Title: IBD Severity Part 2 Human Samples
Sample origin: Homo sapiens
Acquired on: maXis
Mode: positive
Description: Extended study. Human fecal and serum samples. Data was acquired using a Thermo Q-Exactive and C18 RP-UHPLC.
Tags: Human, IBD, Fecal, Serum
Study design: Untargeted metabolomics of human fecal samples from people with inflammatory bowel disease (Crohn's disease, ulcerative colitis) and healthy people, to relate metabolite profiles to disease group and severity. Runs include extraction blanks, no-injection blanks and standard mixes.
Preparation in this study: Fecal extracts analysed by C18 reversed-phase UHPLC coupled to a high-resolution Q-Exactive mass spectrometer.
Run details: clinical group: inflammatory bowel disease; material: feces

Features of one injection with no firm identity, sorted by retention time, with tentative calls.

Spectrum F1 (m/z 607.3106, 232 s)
MAJOR, over 50% | 359.1600
MODERATE, 10 to 50% | 358.1497 [C22H20N3O2+], 360.1651, 464.2220, 465.2238 [C28H33O6+], 466.2327, 467.2477, 482.2258, 483.2308
MINOR, up to 10% | 229.1533, 331.1656 [C23H23O2+], 343.1613, 405.2007, 484.2309, 589.3002 [C33H41N4O6+ loss of H2O], 591.3236, 593.2358, 605.3005
-> Best ion formula, uncertain: C33H43N4O7+.

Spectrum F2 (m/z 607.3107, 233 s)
MAJOR, over 50% | 359.1588
MODERATE, 10 to 50% | 358.1522 [C22H20N3O2+], 360.1635, 464.2183, 465.2276 [C22H33N4O7+], 466.2333, 467.2390 [C28H35O6+], 482.2316 [C31H32NO4+]
MINOR, up to 10% | 180.1008 [C10H14NO2+], 331.1624, 343.1624, 344.1658 [C16H26NO7+], 348.2084 [C15H30N3O6+], 468.2450, 483.2325, 589.2923 [C33H41N4O6+ loss of H2O], 590.3077, 591.3206
-> Likely formula C33H42N4O7 ([M+H]+, ion C33H43N4O7+). Class: Tetrapyrroles and derivatives.

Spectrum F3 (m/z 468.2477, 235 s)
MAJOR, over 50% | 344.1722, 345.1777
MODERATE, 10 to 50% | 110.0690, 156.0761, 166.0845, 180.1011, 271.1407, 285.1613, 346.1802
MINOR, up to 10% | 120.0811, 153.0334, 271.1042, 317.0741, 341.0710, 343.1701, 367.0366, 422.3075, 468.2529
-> Tentative formulas, best first: C26H34N3O5+, score 0.19. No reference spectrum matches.

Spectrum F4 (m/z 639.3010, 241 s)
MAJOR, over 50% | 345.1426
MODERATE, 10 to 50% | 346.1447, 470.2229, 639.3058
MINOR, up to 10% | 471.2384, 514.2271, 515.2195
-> Likely formula C33H42N4O9 ([M+H]+, ion C33H43N4O9+).

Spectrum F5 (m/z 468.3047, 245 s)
MAJOR, over 50% | 180.1011 [C10H14NO2+]
MODERATE, 10 to 50% | 303.1760 [C15H27O6+], 347.1581, 468.3061 [C24H42N3O6+ precursor]
MINOR, up to 10% | 91.0538, 110.0699 [C5H8N3+], 120.0790 [C8H10N+], 124.0751 [C7H10NO+], 156.0761 [C6H10N3O2+], 162.0922, 168.0648 [C8H10NO3+], 179.1173 [C10H15N2O+], 225.1352 [C15H17N2+], 285.1612, 343.1492, 399.1140, 422.2964 [C23H40N3O4+ loss of CH2O2], 423.3128
-> Best ion formula, uncertain: C24H42N3O6+. A better scan would help confirm this.

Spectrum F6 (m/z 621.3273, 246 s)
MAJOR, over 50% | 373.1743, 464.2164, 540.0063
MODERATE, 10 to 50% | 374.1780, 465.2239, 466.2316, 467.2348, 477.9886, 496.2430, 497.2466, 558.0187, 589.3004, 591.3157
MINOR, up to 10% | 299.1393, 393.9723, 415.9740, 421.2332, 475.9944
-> Precursor loses CH2O to 591.3157, CH4O to 589.3004. Formula: undetermined. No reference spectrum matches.

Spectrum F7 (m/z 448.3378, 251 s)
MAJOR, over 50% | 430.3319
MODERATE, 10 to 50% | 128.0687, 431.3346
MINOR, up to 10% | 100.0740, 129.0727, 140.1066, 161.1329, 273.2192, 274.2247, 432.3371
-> The ion is C27H46NO4+.

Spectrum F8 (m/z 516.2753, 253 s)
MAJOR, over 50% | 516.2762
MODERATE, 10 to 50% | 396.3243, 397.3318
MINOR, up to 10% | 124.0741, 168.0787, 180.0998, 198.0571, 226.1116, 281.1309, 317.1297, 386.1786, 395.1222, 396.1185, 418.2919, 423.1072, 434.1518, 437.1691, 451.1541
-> Best ion formula, uncertain: C27H43NNaO5S+. This ion alone may not settle the call.

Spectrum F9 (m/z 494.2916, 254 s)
MAJOR, over 50% | 414.3363 [C27H44NO2+ loss of SO3]
MODERATE, 10 to 50% | 396.3232 [C27H42NO+ loss of H2O4S], 397.3304, 415.3395, 494.2933 [C27H44NO5S+ precursor]
MINOR, up to 10% | 95.0831, 120.0783, 201.1234, 206.0779, 211.0935, 254.0424, 268.1165, 368.1320, 398.3279, 400.1570, 416.3418, 474.3692, 492.2178
-> Likely formula C27H43NO5S ([M+H]+, ion C27H44NO5S+).

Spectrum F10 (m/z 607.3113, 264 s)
MAJOR, over 50% | 180.1009 [C10H14NO2+], 303.1689
MODERATE, 10 to 50% | 181.1079, 301.1530, 304.1705, 317.1453, 357.1794, 358.1855
MINOR, up to 10% | 124.0743 [C7H10NO+], 182.0873, 259.1021 [C9H15N4O5+], 315.1366 [C22H19O2+], 445.2183, 463.1948, 482.2131 [C27H32NO7+], 484.2387, 485.2364, 604.3201
-> Likely formula C33H42N4O7 ([M+H]+, ion C33H43N4O7+). Class: Tetrapyrroles and derivatives. A better scan would help confirm this.

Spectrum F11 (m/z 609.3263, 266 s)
MAJOR, over 50% | 180.1004 [C10H14NO2+]
MODERATE, 10 to 50% | 124.0742 [C7H10NO+], 303.1694
MINOR, up to 10% | 164.0690, 181.1025, 182.0804, 287.1364, 301.1472, 304.1715, 317.1473, 337.1035, 357.1805, 358.1854, 359.1941, 484.2384, 485.2508, 606.3433, 607.3448
-> Likely formula C33H44N4O7 ([M+H]+, ion C33H45N4O7+). Class: Tetrapyrroles and derivatives.
Structure candidates for C33H44N4O7 [M+H]+, most likely first: CCC1=C(C)C(Cc2[nH]c(Cc3[nH]c(CC4NC(=O)C(C)=C4CCO)c(C)c3CCC(=O)O)c(CCC(=O)O)c2C)NC1=O: 30%; CC=C1C(=O)NC(Cc2[nH]c(Cc3[nH]c(=CC4NC(=O)C(C)C4CC)c(=CO)c3CCC(=O)O)c(CCC(=O)O)c2C)C1C: 4%; CCC1C(=O)NC(Cc2[nH]c(Cc3[nH]c(C=C4NC(=O)C(C)C4CC)c(C)c3CCC(=O)O)c(CCC(=O)O)c2C)C1=CO: 4%; other: 62%

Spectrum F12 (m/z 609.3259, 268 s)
MAJOR, over 50% | 180.1001 [C10H14NO2+]
MODERATE, 10 to 50% | 301.1540, 303.1693, 304.1709
MINOR, up to 10% | 122.0598, 124.0739 [C7H10NO+], 164.0700, 166.0843 [C9H12NO2+], 181.1035, 182.0792 [C9H12NO3+], 302.1559, 317.1489, 358.1877, 361.1692, 484.2423, 485.2542, 606.3329
-> Likely formula C33H44N4O7 ([M+H]+, ion C33H45N4O7+). Class: Tetrapyrroles and derivatives.
Structure candidates for C33H44N4O7 [M+H]+, most likely first: CCC1=C(C)C(Cc2[nH]c(Cc3[nH]c(CC4NC(=O)C(C)=C4CCO)c(C)c3CCC(=O)O)c(CCC(=O)O)c2C)NC1=O: 30%; CC=C1C(=O)NC(Cc2[nH]c(Cc3[nH]c(=CC4NC(=O)C(C)C4CC)c(=CO)c3CCC(=O)O)c(CCC(=O)O)c2C)C1C: 4%; CCC1C(=O)NC(Cc2[nH]c(Cc3[nH]c(C=C4NC(=O)C(C)C4CC)c(C)c3CCC(=O)O)c(CCC(=O)O)c2C)C1=CO: 4%; other: 62%

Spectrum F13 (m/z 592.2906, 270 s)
MAJOR, over 50% | 343.1644 [C19H28NaO2S+], 532.2725 [C29H42NO6S+ loss of H5NaO2]
MODERATE, 10 to 50% | 255.2092, 256.2127, 344.1690, 345.1717, 394.3092, 412.3207, 434.3007, 466.2355, 467.2320, 485.2330, 514.2564, 533.2756, 534.2697, 574.2782 [C29H45NNaO7S+ loss of H2O], 592.2939
MINOR, up to 10% | 454.3255 [C27H45NNaO3+]
-> Likely formula C29H47NO8S ([M+Na]+, ion C29H47NNaO8S+). A better scan would help confirm this.

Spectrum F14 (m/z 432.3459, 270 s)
MAJOR, over 50% | 414.3355 [C27H44NO2+ loss of H2O]
MODERATE, 10 to 50% | 84.0797 [C5H10N+], 112.0742 [C6H10NO+], 415.3387
MINOR, up to 10% | 81.0701, 113.0773, 124.1111 [C8H14N+], 135.1037, 147.1154, 161.1300 [C12H17+], 255.2049, 273.2218, 274.2205, 291.1104, 299.1422, 306.0756, 396.3257, 416.3476
-> [M+H]+ of C27H45NO3; a weak lead is CC1CNC2C(C)C3C(CC4C5CCC6CC(O)CCC6(C)C5CCC43C)OC2(O)C1 or something close to it. Class: Steroids and steroid derivatives.
Structure candidates for C27H45NO3 [M+H]+, most likely first: CC1CNC2C(C)C3C(CC4C5CCC6CC(O)CCC6(C)C5CCC43C)OC2(O)C1: 35%; CC1CNC2(CC1O)OC1CC3C4CCC5CC(O)CCC5(C)C4CCC3(C)C1C2C: 6%; Peimine, CC1CCC2N(C1)CC1C3CC4C(CC(O)C5CC(O)CCC54C)C3CCC1C2(C)O: 3%; other: 56%

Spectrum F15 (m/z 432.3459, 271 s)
MAJOR, over 50% | 414.3352 [C27H44NO2+ loss of H2O]
MODERATE, 10 to 50% | 84.0786 [C5H10N+], 112.0739 [C6H10NO+], 273.2178 [C19H29O+], 415.3392
MINOR, up to 10% | 124.0761, 124.1105 [C8H14N+], 133.1010, 144.0408, 161.1305 [C12H17+], 196.1159, 213.1609, 255.2103 [C19H27+], 273.1054, 309.1216, 414.2747, 416.3340, 432.3430 [C27H46NO3+ precursor]
-> [M+H]+ of C27H45NO3; a weak lead is CC1CNC2C(C)C3C(CC4C5CCC6CC(O)CCC6(C)C5CCC43C)OC2(O)C1 or something close to it.
Structure candidates for C27H45NO3 [M+H]+, most likely first: CC1CNC2C(C)C3C(CC4C5CCC6CC(O)CCC6(C)C5CCC43C)OC2(O)C1: 35%; CC1CNC2(CC1O)OC1CC3C4CCC5CC(O)CCC5(C)C4CCC3(C)C1C2C: 6%; Peimine, CC1CCC2N(C1)CC1C3CC4C(CC(O)C5CC(O)CCC54C)C3CCC1C2(C)O: 3%; other: 56%
